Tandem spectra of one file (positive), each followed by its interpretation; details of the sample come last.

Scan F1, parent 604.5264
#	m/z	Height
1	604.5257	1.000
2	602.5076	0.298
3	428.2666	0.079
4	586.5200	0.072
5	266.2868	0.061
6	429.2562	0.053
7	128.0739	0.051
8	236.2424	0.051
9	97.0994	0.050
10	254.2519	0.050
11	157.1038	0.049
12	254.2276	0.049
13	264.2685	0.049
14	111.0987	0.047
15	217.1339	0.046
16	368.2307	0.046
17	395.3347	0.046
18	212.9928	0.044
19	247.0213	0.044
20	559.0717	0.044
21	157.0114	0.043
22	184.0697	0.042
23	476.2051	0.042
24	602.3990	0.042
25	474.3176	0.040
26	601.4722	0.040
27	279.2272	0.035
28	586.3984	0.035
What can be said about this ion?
The ion is C36H71NNaO4+. This ion alone may not settle the call. It comes off at 444 s.

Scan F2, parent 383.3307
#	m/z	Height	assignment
1	109.0650	1.000	C7H9O+
2	97.0654	0.386	C6H9O+
3	109.1019	0.311	C8H13+
4	123.0787	0.255
5	159.1167	0.230	C12H15+
6	133.0997	0.226
7	149.1390	0.182
8	98.0665	0.178
9	81.0683	0.149
10	147.1196	0.145
11	255.2173	0.139
12	137.1336	0.137	C10H17+
13	157.1054	0.127
14	105.0718	0.125
15	172.1259	0.123
16	137.0934	0.115
17	383.3308	0.115	C27H43O+ (precursor)
18	213.1667	0.109
19	145.1044	0.107
20	107.0860	0.105	C8H11+
21	96.0845	0.103
22	161.1268	0.101
23	121.1005	0.099	C9H13+
24	173.1336	0.097	C13H17+
25	365.3229	0.095	C27H41+ (loss of H2O)
26	143.0883	0.093
27	201.1669	0.093
28	108.0810	0.089
29	121.0644	0.089	C8H9O+
30	245.1892	0.087	C17H25O+
31	93.0673	0.079
32	95.0889	0.079
33	197.1324	0.079	C15H17+
34	124.0860	0.077
35	94.0219	0.075
36	107.0497	0.075	C7H7O+
Identity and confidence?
Tentative composition C27H43O+. Class: Steroids and steroid derivatives. (p = 0.77). It comes off at 448 s.

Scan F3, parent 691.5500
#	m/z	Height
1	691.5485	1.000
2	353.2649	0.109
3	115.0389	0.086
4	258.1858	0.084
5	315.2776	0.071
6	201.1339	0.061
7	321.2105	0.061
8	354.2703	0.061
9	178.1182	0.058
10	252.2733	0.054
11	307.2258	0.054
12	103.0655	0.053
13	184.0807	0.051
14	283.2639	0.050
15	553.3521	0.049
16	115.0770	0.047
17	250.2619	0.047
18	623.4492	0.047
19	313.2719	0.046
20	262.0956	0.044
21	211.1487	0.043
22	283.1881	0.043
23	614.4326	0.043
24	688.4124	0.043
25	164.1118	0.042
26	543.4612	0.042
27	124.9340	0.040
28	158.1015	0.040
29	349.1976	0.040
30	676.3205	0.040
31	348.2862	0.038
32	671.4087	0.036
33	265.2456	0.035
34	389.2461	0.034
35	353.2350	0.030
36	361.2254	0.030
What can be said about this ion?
Low-mass fragments fit 115.0770 C6H11O2+. Formula: undetermined. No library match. It comes off at 457 s.

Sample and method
Organism or sample type: Mus musculus
Acquired on: impact
Material: feces
Genotype: ApoE knockout
Data set: ApoE-Knockout Mice Hypoxia Antibiotics
